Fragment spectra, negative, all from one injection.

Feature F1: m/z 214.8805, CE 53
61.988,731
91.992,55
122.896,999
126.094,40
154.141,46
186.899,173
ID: Likely inorganic or metal-containing ion. A better scan would help confirm this. The spectrum may be mixed. RT = 479 s

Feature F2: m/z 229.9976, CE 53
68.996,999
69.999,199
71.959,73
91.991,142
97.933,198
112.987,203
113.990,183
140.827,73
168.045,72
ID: Best ion formula, uncertain: C4H3F6O4-. What was isolated is the M+1 isotope of that ion. RT = 567 s

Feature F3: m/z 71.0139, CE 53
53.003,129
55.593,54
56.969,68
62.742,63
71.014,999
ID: Composition C3H3O2-; not identified further. A better scan would help confirm this. RT = 509 s

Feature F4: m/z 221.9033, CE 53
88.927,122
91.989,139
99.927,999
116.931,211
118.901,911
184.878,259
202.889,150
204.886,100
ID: Likely inorganic or metal-containing ion. RT = 567 s

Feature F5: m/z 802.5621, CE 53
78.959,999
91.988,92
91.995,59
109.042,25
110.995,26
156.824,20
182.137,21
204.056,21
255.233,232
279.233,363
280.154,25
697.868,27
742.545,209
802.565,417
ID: Likely formula C42H80NO8P ([M+HCOO]-, ion C43H81NO10P-). RT = 492 s.
Fragment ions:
802.565 C43H81NO10P- (precursor)
279.233 C18H31O2-
255.233 C16H31O2-
78.959 O3P-

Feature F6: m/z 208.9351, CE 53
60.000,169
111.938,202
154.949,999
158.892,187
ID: Likely inorganic or metal-containing ion. RT = 537 s

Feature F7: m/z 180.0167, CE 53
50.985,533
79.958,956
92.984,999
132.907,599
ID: Likely inorganic or metal-containing ion. RT = 506 s

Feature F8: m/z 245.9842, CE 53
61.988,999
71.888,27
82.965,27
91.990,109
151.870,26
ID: Ranked ion formulas (unconfirmed): C4H9NO7PS- (55% of fragment height). RT = 473 s

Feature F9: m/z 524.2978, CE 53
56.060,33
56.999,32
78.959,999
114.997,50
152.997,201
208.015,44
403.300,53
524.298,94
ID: Best ion formula, uncertain: C24H47NO9P-. A better scan would help confirm this. RT = 499 s.
Fragment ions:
524.298 C24H47NO9P- (precursor)
78.959 O3P-

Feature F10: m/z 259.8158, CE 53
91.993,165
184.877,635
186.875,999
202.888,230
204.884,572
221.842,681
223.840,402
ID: Likely inorganic or metal-containing ion. RT = 531 s

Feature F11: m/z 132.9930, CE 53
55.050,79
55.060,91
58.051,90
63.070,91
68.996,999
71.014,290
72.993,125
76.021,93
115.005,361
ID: Fragments with one fitting formula: 71.014 C3H3O2-. The spectrum may be mixed. RT = 463 s

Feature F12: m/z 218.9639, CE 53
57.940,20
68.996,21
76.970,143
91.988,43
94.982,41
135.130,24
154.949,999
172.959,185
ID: Best ion formula, uncertain: C3H7O7S2-. RT = 515 s.
Fragment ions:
172.959 C2H5O5S2-
154.949 C2H3O4S2-
94.982 CH3O3S-
76.970 CHO2S-

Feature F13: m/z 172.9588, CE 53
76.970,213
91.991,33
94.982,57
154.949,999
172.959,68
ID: Best ion formula, uncertain: C2H5O5S2-. This ion alone may not settle the call. RT = 515 s.
Fragment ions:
172.959 C2H5O5S2- (precursor)
154.949 C2H3O4S2-
94.982 CH3O3S-
76.970 CHO2S-

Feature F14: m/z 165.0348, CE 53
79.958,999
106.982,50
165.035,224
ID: Likely inorganic or metal-containing ion. A better scan would help confirm this. The spectrum may be mixed. RT = 567 s

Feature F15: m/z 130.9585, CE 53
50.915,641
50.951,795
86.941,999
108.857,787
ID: Likely inorganic or metal-containing ion. RT = 551 s

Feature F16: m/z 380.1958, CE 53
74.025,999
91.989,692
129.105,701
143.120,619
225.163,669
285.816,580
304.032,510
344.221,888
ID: Best ion formula, uncertain: C16H31ClN3O5-. RT = 503 s

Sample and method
Acquired on: Thermo Q Exactive Orbitrap
Sample: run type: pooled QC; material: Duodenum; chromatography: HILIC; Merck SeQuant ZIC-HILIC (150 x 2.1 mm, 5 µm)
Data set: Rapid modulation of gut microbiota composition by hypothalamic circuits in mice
